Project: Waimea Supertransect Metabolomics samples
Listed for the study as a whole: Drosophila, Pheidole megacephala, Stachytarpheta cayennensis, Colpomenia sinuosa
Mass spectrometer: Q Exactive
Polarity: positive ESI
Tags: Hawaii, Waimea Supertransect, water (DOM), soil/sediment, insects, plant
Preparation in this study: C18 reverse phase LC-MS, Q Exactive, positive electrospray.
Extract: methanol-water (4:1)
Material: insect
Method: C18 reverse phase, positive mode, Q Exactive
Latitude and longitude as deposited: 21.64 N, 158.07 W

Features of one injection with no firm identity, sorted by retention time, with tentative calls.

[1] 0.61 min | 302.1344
86.0606 | 61 = C4H8NO+
132.0657 | 18 = C5H10NO3+
143.0816 | 100 = C6H11N2O2+
171.0765 | 54 = C7H11N2O3+
245.1132 | 11 = C10H17N2O5+ (C2H3NO lost)
302.1346 | 7 = C12H20N3O6+ precursor
Call: [M+H]+ of C12H19N3O6; probably NCC(=O)N1CC(O)CC1C(=O)N1CC(O)CC1C(=O)O or a near isomer. Likely class: Carboxylic acids and derivatives.
Candidates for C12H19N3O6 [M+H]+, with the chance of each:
NCC(=O)N1CC(O)CC1C(=O)N1CC(O)CC1C(=O)O: 0.72
NCC(=O)N1CC(O)CC1C(=O)N1CCC(O)C1C(=O)O: 0.03
other: 0.25

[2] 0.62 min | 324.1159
90.9772 | 5
120.0035 | 7
131.0703 | 7 = C6H11O3+
140.0680 | 9 = C5H11NNaO2+
154.0472 | 9
176.0466 | 6
193.0585 | 7 = C7H10N2NaO3+
211.0690 | 84 = C7H12N2NaO4+
247.9457 | 4
256.0092 | 11
278.0790 | 6
296.0888 | 6
324.1164 | 100 = C12H19N3NaO6+ precursor
Call: Tentatively NCC(=O)N1CC(O)CC1C(=O)N1CC(O)CC1C(=O)O or a related isomer (C12H19N3O6, [M+Na]+). This ion alone may not settle the call.

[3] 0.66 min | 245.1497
86.0607 | 10 = C4H8NO+
86.0970 | 49 = C5H12N+
113.0349 | 22 = C4H5N2O2+
132.0657 | 100 = C5H10NO3+
245.1497 | 16 = C11H21N2O4+ precursor
Call: Tentatively CC(C)CC(N)C(=O)N1CC(O)CC1C(=O)O or a related isomer (C11H20N2O4, [M+H]+). Likely class: Carboxylic acids and derivatives.
Candidates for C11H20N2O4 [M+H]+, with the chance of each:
CC(C)CC(N)C(=O)N1CC(O)CC1C(=O)O: 0.69
isoleucyl-hydroxyproline, CCC(C)C(N)C(=O)N1CC(O)CC1C(=O)O: 0.13
other: 0.18

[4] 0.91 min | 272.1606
84.9604 | 6
127.0868 | 100 = C6H11N2O+
155.0815 | 53 = C7H11N2O2+
192.9108 | 5
215.1393 | 24 = C10H19N2O3+ (C2H3NO lost)
220.9054 | 4
248.9013 | 6
272.1605 | 13 = C12H22N3O4+ precursor
Call: [M+H]+ of C12H21N3O4; probably Gly-Pro-Val, CC(C)C(NC(=O)C1CCCN1C(=O)CN)C(=O)O or a near isomer.
Candidates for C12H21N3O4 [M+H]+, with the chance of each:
Gly-Pro-Val, CC(C)C(NC(=O)C1CCCN1C(=O)CN)C(=O)O: 0.73
other: 0.27
